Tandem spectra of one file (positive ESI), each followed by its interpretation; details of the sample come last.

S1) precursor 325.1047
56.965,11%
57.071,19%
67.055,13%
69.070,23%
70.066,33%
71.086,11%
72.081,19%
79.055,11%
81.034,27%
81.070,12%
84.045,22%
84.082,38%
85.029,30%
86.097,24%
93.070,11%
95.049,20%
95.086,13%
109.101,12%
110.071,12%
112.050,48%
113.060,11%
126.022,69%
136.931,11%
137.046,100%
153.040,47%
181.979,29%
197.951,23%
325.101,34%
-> By mass alone: 113.060 C6H9O2+, 112.050 C4H6N3O+, 110.071 C5H8N3+, 109.101 C8H13+, 95.086 C7H11+, 95.049 C6H7O+, 93.070 C7H9+, 86.097 C5H12N+, 85.029 C4H5O2+, 84.082 C5H10N+, 84.045 C4H6NO+, 81.070 C6H9+, 81.034 C5H5O+, 79.055 C6H7+, 72.081 C4H10N+, 71.086 C5H11+, 70.066 C4H8N+, 69.070 C5H9+, 67.055 C5H7+, 57.071 C4H9+. Often a marker: 86.097 (leucine or isoleucine immonium), 84.082 (lysine or pipecolate immonium), 84.045 (glutamate or glutamine fragment); isomers are possible. Formula: undetermined. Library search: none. It comes off at 87 s.

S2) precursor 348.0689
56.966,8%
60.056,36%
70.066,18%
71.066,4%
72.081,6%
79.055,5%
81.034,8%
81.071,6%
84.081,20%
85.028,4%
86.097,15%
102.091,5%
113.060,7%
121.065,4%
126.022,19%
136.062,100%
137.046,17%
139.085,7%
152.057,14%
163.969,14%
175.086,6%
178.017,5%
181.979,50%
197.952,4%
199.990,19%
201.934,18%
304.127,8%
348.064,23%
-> [M+H]+ of C10H14N5O7P; best candidate, uncertain: adenosine 5'-monophosphate, Nc1ncnc2c1ncn2C1OC(COP(=O)(O)O)C(O)C1O. Likely class: Purine nucleotides. This scan alone may not settle the call. It comes off at 90 s.
Fragment ions: 152.057 C5H6N5O+; 113.060 C6H9O2+; 102.091 C5H12NO+; 86.097 C5H12N+; 84.081 C5H10N+; 81.071 C6H9+; 81.034 C5H5O+; 79.055 C6H7+; 72.081 C4H10N+; 70.066 C4H8N+
Possible structures for C10H14N5O7P [M+H]+ (probability): adenosine 5'-monophosphate, Nc1ncnc2c1ncn2C1OC(COP(=O)(O)O)C(O)C1O 0.58; 2'-Adenylic acid, Nc1ncnc2c1ncn2C1OC(CO)C(O)C1OP(=O)(O)O 0.05; 3'-AMP, Nc1ncnc2c1ncn2C1OC(CO)C(OP(=O)(O)O)C1O 0.05; none of these 0.32

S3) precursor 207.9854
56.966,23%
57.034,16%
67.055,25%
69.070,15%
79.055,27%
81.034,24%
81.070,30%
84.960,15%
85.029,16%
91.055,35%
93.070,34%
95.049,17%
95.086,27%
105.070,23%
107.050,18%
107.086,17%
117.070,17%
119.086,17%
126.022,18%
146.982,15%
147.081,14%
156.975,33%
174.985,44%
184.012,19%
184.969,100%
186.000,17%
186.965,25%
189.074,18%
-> Formula: undetermined. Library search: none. It comes off at 92 s.

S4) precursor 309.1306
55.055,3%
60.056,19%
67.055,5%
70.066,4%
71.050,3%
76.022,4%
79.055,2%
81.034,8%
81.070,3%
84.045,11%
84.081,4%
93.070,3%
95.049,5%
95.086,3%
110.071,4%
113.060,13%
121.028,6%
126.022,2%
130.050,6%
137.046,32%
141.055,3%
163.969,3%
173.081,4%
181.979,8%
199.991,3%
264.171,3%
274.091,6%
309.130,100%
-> By mass alone: 141.055 C7H9O3+, 130.050 C5H8NO3+, 113.060 C6H9O2+, 110.071 C5H8N3+, 95.086 C7H11+, 95.049 C6H7O+, 93.070 C7H9+, 84.081 C5H10N+, 84.045 C4H6NO+, 81.070 C6H9+, 81.034 C5H5O+, 79.055 C6H7+, 71.050 C4H7O+, 70.066 C4H8N+, 67.055 C5H7+, 55.055 C4H7+. Often a marker: 84.045 (glutamate or glutamine fragment); isomers are possible. Formula: undetermined. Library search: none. It comes off at 87 s.

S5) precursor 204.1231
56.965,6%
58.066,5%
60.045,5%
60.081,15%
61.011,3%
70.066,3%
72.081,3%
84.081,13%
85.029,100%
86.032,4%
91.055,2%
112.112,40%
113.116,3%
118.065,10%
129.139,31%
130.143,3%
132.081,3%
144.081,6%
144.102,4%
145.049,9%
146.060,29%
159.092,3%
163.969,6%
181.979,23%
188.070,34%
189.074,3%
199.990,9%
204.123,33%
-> Tentative composition C9H18NO4+. It comes off at 87 s.
Fragment ions: 204.123 C9H18NO4+ precursor; 145.049 C6H9O4+ (loss of C3H9N); 144.102 C7H14NO2+ (loss of C2H4O2); 118.065 C8H8N+ (loss of CH10O4); 112.112 C7H14N+ (loss of C2H4O4); 85.029 C4H5O2+; 84.081 C5H10N+; 60.081 C3H10N+; 60.045 C2H6NO+; 58.066 C3H8N+

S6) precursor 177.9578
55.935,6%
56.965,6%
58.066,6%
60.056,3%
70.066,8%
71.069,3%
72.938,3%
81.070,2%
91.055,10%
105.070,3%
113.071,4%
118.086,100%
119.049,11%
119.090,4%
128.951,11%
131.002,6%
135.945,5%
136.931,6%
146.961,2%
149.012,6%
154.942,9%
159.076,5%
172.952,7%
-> Formula: undetermined. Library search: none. It comes off at 86 s.

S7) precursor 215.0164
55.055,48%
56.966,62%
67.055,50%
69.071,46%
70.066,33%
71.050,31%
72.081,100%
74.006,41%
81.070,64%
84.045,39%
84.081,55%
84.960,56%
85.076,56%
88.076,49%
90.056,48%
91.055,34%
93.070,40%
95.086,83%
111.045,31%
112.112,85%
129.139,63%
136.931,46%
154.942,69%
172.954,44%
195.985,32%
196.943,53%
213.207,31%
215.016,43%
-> Formula: undetermined. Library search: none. It comes off at 89 s.

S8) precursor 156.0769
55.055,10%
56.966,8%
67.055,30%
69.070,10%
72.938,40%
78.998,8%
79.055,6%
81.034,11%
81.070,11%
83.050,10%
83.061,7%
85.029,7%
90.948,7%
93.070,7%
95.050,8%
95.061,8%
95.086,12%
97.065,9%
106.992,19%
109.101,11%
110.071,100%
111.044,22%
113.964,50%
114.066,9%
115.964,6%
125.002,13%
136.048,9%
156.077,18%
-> [M+H]+ of C6H9N3O2: histidine, NC(Cc1c[nH]cn1)C(=O)O. It comes off at 87 s.

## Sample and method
Species: Mus musculus
Acquired on: Q Exactive
Preparation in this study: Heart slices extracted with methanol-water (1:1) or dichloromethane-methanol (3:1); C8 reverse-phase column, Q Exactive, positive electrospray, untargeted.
Method: C8 column, positive mode, Q Exactive
Material: heart slices
Extract: dichloromethane-methanol (3:1)
Project: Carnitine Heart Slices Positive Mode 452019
